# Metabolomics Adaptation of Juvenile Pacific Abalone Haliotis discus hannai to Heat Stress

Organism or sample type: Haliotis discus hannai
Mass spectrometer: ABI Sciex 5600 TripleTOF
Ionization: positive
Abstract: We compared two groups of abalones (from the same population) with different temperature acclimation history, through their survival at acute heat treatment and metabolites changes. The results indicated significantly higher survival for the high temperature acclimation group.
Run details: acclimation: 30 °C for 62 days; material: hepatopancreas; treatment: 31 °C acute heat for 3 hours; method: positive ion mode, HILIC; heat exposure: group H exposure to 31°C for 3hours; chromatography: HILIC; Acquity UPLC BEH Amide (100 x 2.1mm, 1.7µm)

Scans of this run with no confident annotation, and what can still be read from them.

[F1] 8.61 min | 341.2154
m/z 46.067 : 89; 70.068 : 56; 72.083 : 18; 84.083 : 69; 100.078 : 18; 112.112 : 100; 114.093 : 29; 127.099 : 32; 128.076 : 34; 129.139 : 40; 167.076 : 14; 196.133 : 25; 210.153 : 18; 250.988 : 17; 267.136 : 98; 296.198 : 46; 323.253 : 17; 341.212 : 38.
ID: Precursor loses CH3NO to 296.198. Small ions: 129.139 C7H17N2+, 114.093 C6H12NO+, 112.112 C7H14N+, 84.083 C5H10N+, 72.083 C4H10N+, 46.067 C2H8N+. Commonly read as 84.083 (lysine or pipecolate immonium), though other structures fit. No confident formula. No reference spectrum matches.

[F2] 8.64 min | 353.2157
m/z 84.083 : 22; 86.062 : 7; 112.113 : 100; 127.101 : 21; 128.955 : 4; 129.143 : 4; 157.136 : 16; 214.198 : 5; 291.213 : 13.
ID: Small ions: 157.136 C8H17N2O+, 112.113 C7H14N+, 86.062 C4H8NO+, 84.083 C5H10N+. Commonly read as 84.083 (lysine or pipecolate immonium), though other structures fit. No confident formula. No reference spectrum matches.

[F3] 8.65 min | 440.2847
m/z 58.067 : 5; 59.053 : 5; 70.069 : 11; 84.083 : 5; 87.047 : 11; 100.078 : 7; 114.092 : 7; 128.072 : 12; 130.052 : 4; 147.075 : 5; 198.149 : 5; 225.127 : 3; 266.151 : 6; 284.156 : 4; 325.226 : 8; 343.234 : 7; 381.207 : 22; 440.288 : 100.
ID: Small ions: 84.083 C5H10N+, 58.067 C3H8N+. Commonly read as 84.083 (lysine or pipecolate immonium), though other structures fit. No confident formula. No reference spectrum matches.

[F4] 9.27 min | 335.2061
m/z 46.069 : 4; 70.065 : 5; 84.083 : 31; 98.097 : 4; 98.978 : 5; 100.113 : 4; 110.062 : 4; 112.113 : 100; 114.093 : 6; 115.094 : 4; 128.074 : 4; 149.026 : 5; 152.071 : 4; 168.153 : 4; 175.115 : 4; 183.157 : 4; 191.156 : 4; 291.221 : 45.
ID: Precursor loses CO2 to 291.221. Small ions: 114.093 C6H12NO+, 112.113 C7H14N+, 84.083 C5H10N+. Commonly read as 84.083 (lysine or pipecolate immonium), though other structures fit. Formula candidates: C17H27N4O3+, score 0.20. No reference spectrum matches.

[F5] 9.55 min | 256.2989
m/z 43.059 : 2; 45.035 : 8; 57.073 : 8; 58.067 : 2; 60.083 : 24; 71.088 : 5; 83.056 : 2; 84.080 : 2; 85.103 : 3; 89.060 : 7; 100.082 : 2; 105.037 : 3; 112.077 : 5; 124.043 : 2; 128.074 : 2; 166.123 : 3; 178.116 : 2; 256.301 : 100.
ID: Ion formula probably C17H38N+.

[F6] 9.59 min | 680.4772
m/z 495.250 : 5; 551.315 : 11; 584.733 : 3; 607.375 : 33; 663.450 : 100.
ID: Formula candidates: C45H60F2N3+, score 0.09. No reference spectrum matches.

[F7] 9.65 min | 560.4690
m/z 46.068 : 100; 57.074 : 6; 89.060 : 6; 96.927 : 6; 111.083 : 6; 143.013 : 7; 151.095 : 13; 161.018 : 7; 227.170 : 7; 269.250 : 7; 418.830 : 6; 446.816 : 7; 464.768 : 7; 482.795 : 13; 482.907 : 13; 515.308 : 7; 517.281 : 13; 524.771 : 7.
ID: Small ions: 111.083 C7H11O+, 89.060 C4H9O2+. No confident formula. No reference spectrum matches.

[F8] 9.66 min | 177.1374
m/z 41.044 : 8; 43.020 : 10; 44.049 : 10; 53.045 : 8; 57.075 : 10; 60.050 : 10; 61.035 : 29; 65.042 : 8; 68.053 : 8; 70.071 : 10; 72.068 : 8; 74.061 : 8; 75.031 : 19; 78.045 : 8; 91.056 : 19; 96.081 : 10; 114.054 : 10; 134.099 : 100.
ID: Ion formula probably C11H17N2+.
Fragment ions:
  134.099 = C9H12N+ loss of C2H5N
  96.081 = C6H10N+ loss of C5H7N
  91.056 = C7H7+ loss of C4H10N2
  44.049 = C2H6N+
Chance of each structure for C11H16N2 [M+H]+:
  1-(3-Methylphenyl)piperazine, Cc1cccc(N2CCNCC2)c1, p=0.14
  other, p=0.86

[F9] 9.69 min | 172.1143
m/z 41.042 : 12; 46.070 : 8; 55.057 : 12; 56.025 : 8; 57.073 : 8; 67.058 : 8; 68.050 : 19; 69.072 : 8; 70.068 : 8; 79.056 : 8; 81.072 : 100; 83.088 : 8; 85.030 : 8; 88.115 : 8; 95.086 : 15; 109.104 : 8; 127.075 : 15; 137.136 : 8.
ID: Ion formula probably C9H18NS+.
Fragment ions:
  95.086 = C7H11+ loss of C2H7NS
  81.072 = C6H9+ loss of C3H9NS
  79.056 = C6H7+ loss of C3H11NS
  68.050 = C4H6N+
Chance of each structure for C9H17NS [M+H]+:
  CC1=NC(CC(C)C)SC1C, p=0.33
  CCC(C)C1N=C(C)C(C)S1, p=0.12
  3-methylsulfanyl-1-azaspiro[4.4]nonane, CSC1CNC2(CCCC2)C1, p=0.04
  other, p=0.51

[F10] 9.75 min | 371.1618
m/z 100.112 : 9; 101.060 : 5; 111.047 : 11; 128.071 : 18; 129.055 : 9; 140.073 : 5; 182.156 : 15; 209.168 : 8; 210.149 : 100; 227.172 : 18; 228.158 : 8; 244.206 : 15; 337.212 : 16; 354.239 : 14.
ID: Small ions: 100.112 C6H14N+. Formula candidates: C17H27N2O5S+, score 0.08. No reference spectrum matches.

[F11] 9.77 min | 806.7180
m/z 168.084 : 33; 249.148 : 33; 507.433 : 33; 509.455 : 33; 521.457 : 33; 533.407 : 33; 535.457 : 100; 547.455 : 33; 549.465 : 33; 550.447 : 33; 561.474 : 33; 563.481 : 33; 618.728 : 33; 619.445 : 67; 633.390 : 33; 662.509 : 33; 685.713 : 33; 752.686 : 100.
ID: Ion formula probably C50H96NO6+.

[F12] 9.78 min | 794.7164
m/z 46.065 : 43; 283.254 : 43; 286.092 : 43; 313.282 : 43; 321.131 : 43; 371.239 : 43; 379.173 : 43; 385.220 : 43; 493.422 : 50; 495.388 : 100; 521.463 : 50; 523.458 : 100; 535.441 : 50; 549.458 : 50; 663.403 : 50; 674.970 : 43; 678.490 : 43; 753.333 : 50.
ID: Ion formula probably C49H96NO6+. A better scan would help confirm this. Much of the strong signal is not assigned to this ion.

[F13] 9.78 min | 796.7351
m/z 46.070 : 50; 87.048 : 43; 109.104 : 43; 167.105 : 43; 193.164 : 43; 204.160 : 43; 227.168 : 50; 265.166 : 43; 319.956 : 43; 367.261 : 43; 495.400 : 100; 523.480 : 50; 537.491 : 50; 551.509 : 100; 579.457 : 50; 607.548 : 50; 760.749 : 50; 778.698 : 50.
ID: Ion formula probably C49H98NO6+. Much of the strong signal is not assigned to this ion.

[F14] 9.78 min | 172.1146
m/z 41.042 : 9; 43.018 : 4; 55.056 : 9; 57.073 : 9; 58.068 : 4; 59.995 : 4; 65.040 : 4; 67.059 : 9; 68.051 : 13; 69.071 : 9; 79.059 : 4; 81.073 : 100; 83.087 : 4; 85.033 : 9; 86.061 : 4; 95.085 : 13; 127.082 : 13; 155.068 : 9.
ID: Ion formula probably C9H18NS+. A better scan would help confirm this. Much of the strong signal is not assigned to this ion.

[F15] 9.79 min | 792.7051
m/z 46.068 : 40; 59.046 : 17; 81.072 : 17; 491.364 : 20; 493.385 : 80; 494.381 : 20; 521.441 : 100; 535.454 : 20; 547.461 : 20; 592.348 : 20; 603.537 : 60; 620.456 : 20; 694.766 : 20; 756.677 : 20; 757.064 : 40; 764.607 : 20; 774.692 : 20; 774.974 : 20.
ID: Ion formula probably C49H94NO6+. Much of the strong signal is not assigned to this ion.
